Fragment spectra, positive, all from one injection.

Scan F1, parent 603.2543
m=69.070 h=1
m=70.065 h=16 C4H8N+
m=72.081 h=9 C4H10N+
m=84.045 h=4
m=84.081 h=8 C5H10N+
m=86.097 h=17 C5H12N+
m=102.055 h=1
m=110.071 h=3
m=116.070 h=6 C5H10NO2+
m=117.034 h=1
m=120.081 h=8 C8H10N+
m=129.102 h=1
m=132.102 h=1
m=136.076 h=3
m=145.028 h=22 C9H5O2+
m=177.055 h=100 C10H9O3+
m=178.058 h=12
m=184.074 h=1
m=229.155 h=6 C11H21N2O3+
m=247.145 h=1
m=248.129 h=2
m=265.155 h=14 C14H21N2O3+
m=266.158 h=2
m=291.133 h=1
m=427.207 h=5 C20H31N2O8+
m=441.204 h=3
Assignment: Likely formula C30H38N2O11 ([M+H]+, ion C30H39N2O11+). This scan alone may not settle the call. Estimated probability 0.91. RT 161 s.
Chance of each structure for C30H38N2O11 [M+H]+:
- COc1cc(C=CC(=O)NCCCCNC(=O)C=Cc2ccc(OC3OC(CO)C(O)C(O)C3O)c(OC)c2)ccc1O (in silico), p=0.14
- none of these, p=0.86

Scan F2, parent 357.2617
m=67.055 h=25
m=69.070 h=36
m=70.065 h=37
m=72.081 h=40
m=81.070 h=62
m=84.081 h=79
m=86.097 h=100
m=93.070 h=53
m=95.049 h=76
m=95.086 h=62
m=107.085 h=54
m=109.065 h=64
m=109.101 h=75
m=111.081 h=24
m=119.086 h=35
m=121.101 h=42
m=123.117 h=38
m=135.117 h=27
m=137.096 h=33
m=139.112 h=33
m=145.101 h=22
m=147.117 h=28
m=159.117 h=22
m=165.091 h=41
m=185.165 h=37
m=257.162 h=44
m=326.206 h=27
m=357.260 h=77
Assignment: By mass alone: 159.117 C12H15+, 147.117 C11H15+, 145.101 C11H13+, 135.117 C10H15+, 123.117 C9H15+, 119.086 C9H11+, 109.101 C8H13+, 107.085 C8H11+, 95.086 C7H11+, 93.070 C7H9+, 86.097 C5H12N+, 84.081 C5H10N+, 81.070 C6H9+, 72.081 C4H10N+, 70.065 C4H8N+, 69.070 C5H9+, 67.055 C5H7+. RT 176 s.

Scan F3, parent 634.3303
m=70.065 h=9 C4H8N+
m=74.060 h=7 C3H8NO+
m=86.097 h=36 C5H12N+
m=98.060 h=10 C5H8NO+
m=116.071 h=6 C5H10NO2+
m=134.060 h=29 C8H8NO+
m=136.076 h=16 C8H10NO+
m=151.086 h=8 C8H11N2O+
m=162.055 h=10 C9H8NO2+
m=173.092 h=7 C7H13N2O3+
m=177.102 h=10 C10H13N2O+
m=178.086 h=6 C10H12NO2+
m=180.066 h=35 C9H10NO3+
m=187.144 h=15 C9H19N2O2+
m=191.102 h=15 C7H15N2O4+
m=195.077 h=9 C9H11N2O3+
m=215.139 h=17 C10H19N2O3+
m=221.092 h=35 C11H13N2O3+
m=222.075 h=8 C11H12NO4+
m=239.102 h=13 C11H15N2O4+
m=281.113 h=38 C13H17N2O5+
m=286.176 h=6 C13H24N3O4+
m=289.139 h=12 C12H21N2O6+
m=299.123 h=100 C13H19N2O6+
m=300.127 h=14
m=304.186 h=8 C13H26N3O5+
m=313.138 h=7
m=331.149 h=12
Assignment: Tentative composition C27H48N5O12+. Estimated probability 0.50. RT 97 s.

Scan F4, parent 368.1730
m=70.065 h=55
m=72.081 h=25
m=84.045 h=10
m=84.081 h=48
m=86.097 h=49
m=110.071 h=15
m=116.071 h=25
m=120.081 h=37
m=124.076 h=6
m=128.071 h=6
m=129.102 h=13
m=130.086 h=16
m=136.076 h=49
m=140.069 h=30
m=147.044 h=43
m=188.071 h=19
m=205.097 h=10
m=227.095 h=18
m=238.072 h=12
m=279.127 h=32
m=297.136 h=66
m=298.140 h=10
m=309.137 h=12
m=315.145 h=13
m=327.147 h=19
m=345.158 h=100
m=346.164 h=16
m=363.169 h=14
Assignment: By mass alone: 120.081 C8H10N+, 116.071 C5H10NO2+, 110.071 C5H8N3+, 86.097 C5H12N+, 84.081 C5H10N+, 84.045 C4H6NO+, 72.081 C4H10N+, 70.065 C4H8N+. RT 128 s.

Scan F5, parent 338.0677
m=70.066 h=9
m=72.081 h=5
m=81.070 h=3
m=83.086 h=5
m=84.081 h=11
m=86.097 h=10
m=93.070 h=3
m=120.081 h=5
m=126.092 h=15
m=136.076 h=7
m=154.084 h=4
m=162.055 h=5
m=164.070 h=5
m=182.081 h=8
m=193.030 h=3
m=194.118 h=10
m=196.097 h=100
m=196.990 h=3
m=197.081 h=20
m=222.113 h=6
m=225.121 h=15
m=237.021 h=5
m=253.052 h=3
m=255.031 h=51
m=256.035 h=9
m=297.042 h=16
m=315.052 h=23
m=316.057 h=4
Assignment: By mass alone: 86.097 C5H12N+, 84.081 C5H10N+, 83.086 C6H11+, 72.081 C4H10N+, 70.066 C4H8N+. Ranked ion formulas (unconfirmed): C15H16NO6S+ (score 0.10, explains 84%). RT 137 s.

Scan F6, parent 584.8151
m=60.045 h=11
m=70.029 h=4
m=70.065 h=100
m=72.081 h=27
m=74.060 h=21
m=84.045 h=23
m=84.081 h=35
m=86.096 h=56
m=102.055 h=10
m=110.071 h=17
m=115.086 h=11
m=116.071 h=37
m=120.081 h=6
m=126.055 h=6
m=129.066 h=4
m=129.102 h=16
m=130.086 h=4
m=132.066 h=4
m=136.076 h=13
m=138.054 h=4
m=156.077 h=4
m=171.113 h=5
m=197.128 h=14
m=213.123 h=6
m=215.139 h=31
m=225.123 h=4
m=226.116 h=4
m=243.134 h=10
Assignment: By mass alone: 120.081 C8H10N+, 116.071 C5H10NO2+, 115.086 C5H11N2O+, 102.055 C4H8NO2+, 86.096 C5H12N+, 84.081 C5H10N+, 84.045 C4H6NO+, 74.060 C3H8NO+, 72.081 C4H10N+, 70.065 C4H8N+, 60.045 C2H6NO+. RT 123 s.

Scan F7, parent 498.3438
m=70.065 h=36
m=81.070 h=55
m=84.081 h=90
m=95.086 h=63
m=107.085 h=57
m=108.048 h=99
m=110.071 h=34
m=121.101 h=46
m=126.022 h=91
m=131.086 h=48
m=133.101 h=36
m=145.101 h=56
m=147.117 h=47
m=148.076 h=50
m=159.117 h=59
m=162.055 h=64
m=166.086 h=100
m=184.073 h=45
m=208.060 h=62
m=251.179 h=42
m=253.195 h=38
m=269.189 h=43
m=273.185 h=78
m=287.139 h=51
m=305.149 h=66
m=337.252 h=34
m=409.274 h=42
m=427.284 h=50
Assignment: By mass alone: 159.117 C12H15+, 147.117 C11H15+, 145.101 C11H13+, 131.086 C10H11+, 107.085 C8H11+, 95.086 C7H11+, 84.081 C5H10N+, 81.070 C6H9+, 70.065 C4H8N+. RT 201 s.

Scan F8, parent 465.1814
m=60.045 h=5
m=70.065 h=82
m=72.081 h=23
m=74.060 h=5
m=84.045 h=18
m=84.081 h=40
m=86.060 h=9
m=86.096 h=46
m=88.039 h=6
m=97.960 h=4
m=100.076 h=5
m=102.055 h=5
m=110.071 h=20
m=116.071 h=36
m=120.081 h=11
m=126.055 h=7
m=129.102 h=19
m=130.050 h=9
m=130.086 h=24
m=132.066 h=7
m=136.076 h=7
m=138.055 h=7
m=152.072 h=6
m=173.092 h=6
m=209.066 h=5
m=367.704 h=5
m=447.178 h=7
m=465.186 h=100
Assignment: By mass alone: 173.092 C7H13N2O3+, 138.055 C7H8NO2+, 136.076 C8H10NO+, 132.066 C5H10NO3+, 130.050 C5H8NO3+, 120.081 C8H10N+, 116.071 C5H10NO2+, 102.055 C4H8NO2+, 88.039 C3H6NO2+, 86.096 C5H12N+, 86.060 C4H8NO+, 84.081 C5H10N+, 84.045 C4H6NO+, 74.060 C3H8NO+, 72.081 C4H10N+, 70.065 C4H8N+, 60.045 C2H6NO+. Ranked ion formulas (unconfirmed): C17H29N4O11+ (score 0.15, explains 94%). RT 90 s.

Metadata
Organism: Mus musculus
Instrument: Q Exactive
Preparation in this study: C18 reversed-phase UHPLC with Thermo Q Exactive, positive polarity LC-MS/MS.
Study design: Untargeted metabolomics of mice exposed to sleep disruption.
Strain: C57BL/6N
Treatment: sleep disruption (group not specified)
Method: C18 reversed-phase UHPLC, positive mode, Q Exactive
Project: ONR MouseStudy
Repository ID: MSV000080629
